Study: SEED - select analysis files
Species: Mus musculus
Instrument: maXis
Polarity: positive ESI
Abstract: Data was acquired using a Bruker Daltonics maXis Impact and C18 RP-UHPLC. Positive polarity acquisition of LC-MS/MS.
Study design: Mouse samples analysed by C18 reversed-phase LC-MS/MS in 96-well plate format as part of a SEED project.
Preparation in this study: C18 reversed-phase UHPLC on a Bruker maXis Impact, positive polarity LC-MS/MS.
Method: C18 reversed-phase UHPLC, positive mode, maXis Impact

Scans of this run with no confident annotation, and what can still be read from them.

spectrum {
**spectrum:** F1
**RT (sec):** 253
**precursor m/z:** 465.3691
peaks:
110.072,17.9%;
133.031,3.1%;
147.118,3.3%;
155.089,3.4%;
156.077,26.0%;
343.167,3.2%;
344.173,6.0%;
412.324,6.4% = C27H42NO2+ (loss of 2 H2O + NH3);
420.289,3.3%;
422.306,3.3%;
430.332,10.1% = C27H44NO3+ (loss of H2O + NH3);
447.356,4.3%;
448.281,4.8%;
448.343,100.0% = C27H46NO4+ (loss of NH3);
449.345,28.5%;
450.354,3.4%;
465.369,36.0% = C27H49N2O4+ (precursor)
}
Tentative composition C27H49N2O4+.

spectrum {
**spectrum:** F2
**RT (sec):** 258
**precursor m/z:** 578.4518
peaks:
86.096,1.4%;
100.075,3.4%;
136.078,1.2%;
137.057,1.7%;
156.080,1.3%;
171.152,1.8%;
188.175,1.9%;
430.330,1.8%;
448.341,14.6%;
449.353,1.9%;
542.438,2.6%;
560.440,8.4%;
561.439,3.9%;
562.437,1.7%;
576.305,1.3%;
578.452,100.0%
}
Losses from the precursor: H2O to 560.440. By mass alone: 86.096 C5H12N+.

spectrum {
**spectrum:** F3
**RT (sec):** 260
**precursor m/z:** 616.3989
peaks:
137.061,7.1% = C8H9O2+;
311.137,10.8% = C15H21NO6+•;
331.956,6.5%;
339.131,8.7%;
436.223,7.9%;
452.220,16.3%;
475.997,6.5%;
477.988,10.6%;
478.198,7.4%;
501.406,12.8%;
518.433,100.0% = C31H56N3O3+ (loss of H2O4S);
519.435,49.4%;
520.434,9.8%;
536.442,97.4% = C31H58N3O4+ (loss of SO3);
537.448,36.8%;
540.004,29.3%;
558.010,14.4%;
603.286,8.2%
}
C31H58N3O7S+; most likely C31H57N3O7S as [M+H]+. No structure assigned. Class: Steroids and steroid derivatives.
Ranked candidates for C31H57N3O7S [M+H]+: CC(CCC(=O)NCCCCNCCCN)C1CCC2C3C(O)CC4CC(OS(=O)(=O)O)CCC4(C)C3CC(O)C12C (in silico) 0.11; CC(CCC(=O)NCCCNCCCCN)C1CCC2C3C(O)CC4CC(OS(=O)(=O)O)CCC4(C)C3CC(O)C12C (in silico) 0.05; CC(CCC(=O)NCCCCNCCCN)C1CCC2C3C(OS(=O)(=O)O)CC4CC(O)CCC4(C)C3CC(O)C12C (in silico) 0.05; other 0.79

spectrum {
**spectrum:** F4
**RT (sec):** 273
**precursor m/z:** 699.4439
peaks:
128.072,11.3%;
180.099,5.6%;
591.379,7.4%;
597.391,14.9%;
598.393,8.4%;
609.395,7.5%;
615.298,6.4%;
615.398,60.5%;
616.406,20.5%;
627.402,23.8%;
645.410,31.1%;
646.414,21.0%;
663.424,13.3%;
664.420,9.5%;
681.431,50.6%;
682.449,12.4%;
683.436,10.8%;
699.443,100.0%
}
Losses from the precursor: 2 H2O to 663.424. By mass alone: 128.072 C6H10NO2+.

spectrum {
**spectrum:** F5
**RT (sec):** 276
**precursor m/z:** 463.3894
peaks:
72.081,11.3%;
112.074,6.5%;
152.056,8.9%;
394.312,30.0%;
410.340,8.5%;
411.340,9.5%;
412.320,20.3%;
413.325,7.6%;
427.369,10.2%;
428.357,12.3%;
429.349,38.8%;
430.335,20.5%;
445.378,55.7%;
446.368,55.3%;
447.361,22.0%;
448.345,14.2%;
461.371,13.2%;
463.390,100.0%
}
C28H51N2O3+; most likely C28H50N2O3 as [M+H]+. No structure assigned.

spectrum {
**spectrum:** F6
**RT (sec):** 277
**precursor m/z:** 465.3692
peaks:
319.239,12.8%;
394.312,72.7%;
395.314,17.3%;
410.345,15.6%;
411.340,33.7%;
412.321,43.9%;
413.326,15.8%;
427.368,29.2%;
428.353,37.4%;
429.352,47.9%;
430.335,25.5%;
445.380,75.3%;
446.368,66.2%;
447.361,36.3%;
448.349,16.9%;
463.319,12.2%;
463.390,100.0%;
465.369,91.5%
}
Tentative composition C27H49N2O4+.

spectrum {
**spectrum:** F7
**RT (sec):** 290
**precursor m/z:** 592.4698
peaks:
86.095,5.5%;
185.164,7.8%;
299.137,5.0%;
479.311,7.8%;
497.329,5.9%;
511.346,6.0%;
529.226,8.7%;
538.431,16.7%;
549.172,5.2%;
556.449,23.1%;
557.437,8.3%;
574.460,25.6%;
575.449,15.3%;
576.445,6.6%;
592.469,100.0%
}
C34H62N3O5+; most likely C34H61N3O5 as [M+H]+. No structure assigned.

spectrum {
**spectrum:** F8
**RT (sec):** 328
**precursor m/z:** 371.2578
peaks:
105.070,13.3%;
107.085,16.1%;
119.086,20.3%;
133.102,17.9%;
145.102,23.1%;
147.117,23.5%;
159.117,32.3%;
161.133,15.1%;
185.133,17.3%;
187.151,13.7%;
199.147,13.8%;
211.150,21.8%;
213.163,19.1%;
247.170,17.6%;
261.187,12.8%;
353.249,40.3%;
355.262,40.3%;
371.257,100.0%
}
Losses from the precursor: H2O to 353.249. By mass alone: 161.133 C12H17+, 159.117 C12H15+, 147.117 C11H15+, 145.102 C11H13+, 133.102 C10H13+, 119.086 C9H11+, 107.085 C8H11+, 105.070 C8H9+.

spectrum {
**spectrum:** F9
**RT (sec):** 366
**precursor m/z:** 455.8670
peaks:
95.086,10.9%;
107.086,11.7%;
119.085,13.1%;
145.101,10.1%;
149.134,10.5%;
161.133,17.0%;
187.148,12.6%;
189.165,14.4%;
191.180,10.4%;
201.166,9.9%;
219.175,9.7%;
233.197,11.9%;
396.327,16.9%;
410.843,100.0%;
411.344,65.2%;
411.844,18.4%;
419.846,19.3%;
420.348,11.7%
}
Losses from the precursor: 2 H2O to 419.846. By mass alone: 161.133 C12H17+, 149.134 C11H17+, 119.085 C9H11+, 107.086 C8H11+, 95.086 C7H11+.

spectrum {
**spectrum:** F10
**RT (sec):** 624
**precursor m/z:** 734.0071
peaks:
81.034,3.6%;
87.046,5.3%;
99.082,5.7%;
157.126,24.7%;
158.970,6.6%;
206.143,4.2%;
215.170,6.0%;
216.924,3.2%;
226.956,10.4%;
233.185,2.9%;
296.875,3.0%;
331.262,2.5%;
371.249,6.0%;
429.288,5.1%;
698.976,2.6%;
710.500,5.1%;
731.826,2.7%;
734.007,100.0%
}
By mass alone: 99.082 C6H11O+, 81.034 C5H5O+.

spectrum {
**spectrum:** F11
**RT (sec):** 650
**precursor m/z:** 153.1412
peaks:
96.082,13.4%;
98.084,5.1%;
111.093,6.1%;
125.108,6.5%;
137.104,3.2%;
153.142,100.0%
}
By mass alone: 111.093 C6H11N2+, 96.082 C6H10N+.

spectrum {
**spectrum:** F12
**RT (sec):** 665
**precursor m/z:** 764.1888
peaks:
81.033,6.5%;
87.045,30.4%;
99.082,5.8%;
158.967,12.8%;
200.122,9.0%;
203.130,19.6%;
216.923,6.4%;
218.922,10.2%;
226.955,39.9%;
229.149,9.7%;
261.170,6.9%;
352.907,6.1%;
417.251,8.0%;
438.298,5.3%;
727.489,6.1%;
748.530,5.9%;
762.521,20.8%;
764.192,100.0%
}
By mass alone: 99.082 C6H11O+, 87.045 C4H7O2+.

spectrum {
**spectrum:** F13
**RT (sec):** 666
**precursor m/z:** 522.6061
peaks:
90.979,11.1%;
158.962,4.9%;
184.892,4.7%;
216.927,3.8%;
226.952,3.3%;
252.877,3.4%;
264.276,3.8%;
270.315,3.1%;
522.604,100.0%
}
Reads as inorganic or metal-containing ion.

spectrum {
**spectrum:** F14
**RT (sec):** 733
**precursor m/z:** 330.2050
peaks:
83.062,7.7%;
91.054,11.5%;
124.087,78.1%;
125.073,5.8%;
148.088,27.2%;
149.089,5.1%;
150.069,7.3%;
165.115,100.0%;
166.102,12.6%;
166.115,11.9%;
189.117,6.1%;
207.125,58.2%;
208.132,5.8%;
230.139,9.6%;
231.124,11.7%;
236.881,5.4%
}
By mass alone: 124.087 C6H10N3+, 91.054 C7H7+.
